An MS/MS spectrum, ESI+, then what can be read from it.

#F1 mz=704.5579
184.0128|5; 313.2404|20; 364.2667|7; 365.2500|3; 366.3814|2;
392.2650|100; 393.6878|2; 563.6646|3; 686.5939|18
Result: Tentative composition C39H79NO7P+. This scan alone may not settle the call. It comes off at 58.9 min.

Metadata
Species: Homo sapiens
MS platform: LTQ Orbitrap Velos
Preparation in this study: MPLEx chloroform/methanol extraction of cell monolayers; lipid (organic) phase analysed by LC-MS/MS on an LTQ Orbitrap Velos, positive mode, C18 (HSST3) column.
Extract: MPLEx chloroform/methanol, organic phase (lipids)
Strain: Calu-3
Time: 48 h
Material: cultured lung cells, lipid extract
Treatment: mock infection
Method: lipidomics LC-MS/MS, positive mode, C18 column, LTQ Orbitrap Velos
Study: Human Calu-3 cell lipidome response to H1N1
